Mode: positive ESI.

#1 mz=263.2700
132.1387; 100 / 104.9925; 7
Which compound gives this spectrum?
Best ion formula, uncertain: C14H35N2O2+. Observed at 33.2 min.
Assigned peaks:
  132.1387 C7H18NO+

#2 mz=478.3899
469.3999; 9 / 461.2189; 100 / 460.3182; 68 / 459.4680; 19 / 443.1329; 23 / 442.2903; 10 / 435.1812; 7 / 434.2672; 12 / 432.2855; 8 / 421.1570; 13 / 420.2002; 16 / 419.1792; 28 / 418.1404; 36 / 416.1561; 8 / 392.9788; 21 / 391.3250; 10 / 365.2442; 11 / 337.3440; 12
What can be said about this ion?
Best ion formula, uncertain: C29H52NO4+. Some main peaks are unassigned, so the spectrum may be mixed. Observed at 33.4 min.

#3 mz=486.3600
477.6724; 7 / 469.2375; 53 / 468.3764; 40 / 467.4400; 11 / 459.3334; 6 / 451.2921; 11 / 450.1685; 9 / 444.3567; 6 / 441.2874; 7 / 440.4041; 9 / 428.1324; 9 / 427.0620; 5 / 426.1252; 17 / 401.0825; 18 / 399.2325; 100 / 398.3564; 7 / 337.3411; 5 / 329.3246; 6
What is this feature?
Best ion formula, uncertain: C30H48NO4+. A better scan would help confirm this. Observed at 33.6 min.

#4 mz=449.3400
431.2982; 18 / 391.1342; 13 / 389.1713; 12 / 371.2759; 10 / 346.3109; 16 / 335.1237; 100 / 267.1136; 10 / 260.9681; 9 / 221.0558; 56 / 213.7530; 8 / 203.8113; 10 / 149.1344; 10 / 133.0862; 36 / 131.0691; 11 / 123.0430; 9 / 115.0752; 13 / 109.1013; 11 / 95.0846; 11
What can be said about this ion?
Best ion formula, uncertain: C26H45N2O4+. A better scan would help confirm this. Observed at 33.6 min.

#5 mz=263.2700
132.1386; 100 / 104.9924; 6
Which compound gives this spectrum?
Best ion formula, uncertain: C14H35N2O2+. Observed at 33.6 min.
Assigned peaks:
  132.1386 C7H18NO+

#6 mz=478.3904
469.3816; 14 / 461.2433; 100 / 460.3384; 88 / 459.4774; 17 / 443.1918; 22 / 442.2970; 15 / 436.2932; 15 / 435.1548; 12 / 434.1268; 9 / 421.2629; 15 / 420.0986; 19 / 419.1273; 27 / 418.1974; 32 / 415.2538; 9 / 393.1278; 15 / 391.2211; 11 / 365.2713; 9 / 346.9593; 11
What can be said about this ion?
Best ion formula, uncertain: C29H52NO4+. A better scan would help confirm this. Some main peaks are unassigned, so the spectrum may be mixed. Observed at 33.7 min.

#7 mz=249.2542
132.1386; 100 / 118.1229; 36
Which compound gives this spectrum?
Low-mass fragments fit 132.1386 C7H18NO+, 118.1229 C6H16NO+. Observed at 33.7 min.

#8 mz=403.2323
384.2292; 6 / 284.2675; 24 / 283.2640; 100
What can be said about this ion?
Best ion formula, uncertain: C20H35O8+. Observed at 33.7 min.

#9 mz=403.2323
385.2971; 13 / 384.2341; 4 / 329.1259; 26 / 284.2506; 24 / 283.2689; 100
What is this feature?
Best ion formula, uncertain: C20H35O8+. A better scan would help confirm this. Some main peaks are unassigned, so the spectrum may be mixed. Observed at 33.7 min.

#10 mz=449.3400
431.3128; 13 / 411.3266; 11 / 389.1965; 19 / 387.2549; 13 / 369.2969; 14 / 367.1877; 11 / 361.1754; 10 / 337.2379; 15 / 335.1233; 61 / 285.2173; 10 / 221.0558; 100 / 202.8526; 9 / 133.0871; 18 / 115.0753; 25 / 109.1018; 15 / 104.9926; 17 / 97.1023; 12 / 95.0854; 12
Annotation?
Best ion formula, uncertain: C26H45N2O4+. A better scan would help confirm this. Observed at 33.8 min.

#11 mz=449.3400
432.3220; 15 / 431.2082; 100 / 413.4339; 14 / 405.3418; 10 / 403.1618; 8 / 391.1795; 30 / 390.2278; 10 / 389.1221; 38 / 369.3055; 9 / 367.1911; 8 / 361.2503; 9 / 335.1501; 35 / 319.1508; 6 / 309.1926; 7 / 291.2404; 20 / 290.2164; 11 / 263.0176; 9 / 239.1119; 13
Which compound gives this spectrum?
Best ion formula, uncertain: C26H45N2O4+. A better scan would help confirm this. Some main peaks are unassigned, so the spectrum may be mixed. Observed at 33.8 min.

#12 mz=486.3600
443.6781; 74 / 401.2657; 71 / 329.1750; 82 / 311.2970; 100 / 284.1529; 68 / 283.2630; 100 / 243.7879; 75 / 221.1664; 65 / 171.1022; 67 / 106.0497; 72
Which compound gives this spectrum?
Best ion formula, uncertain: C30H48NO4+. A better scan would help confirm this. Observed at 33.8 min.

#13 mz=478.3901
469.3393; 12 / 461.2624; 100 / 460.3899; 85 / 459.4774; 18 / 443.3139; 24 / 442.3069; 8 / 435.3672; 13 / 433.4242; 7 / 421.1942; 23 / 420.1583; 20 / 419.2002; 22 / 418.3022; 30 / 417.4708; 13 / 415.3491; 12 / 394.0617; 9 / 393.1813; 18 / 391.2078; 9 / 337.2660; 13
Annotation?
Best ion formula, uncertain: C29H52NO4+. A better scan would help confirm this. Some main peaks are unassigned, so the spectrum may be mixed. Observed at 33.9 min.

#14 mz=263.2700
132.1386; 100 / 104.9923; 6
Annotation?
Best ion formula, uncertain: C14H35N2O2+. Observed at 34.0 min.
Assigned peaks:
  132.1386 C7H18NO+

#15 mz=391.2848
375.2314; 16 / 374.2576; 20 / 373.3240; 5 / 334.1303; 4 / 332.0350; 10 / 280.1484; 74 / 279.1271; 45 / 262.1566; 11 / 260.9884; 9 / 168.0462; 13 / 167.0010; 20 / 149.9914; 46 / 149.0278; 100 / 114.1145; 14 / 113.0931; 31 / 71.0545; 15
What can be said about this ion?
Best ion formula, uncertain: C24H39O4+. Some main peaks are unassigned, so the spectrum may be mixed. Observed at 34.0 min.

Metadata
Acquired on: LTQ Velos ETD
This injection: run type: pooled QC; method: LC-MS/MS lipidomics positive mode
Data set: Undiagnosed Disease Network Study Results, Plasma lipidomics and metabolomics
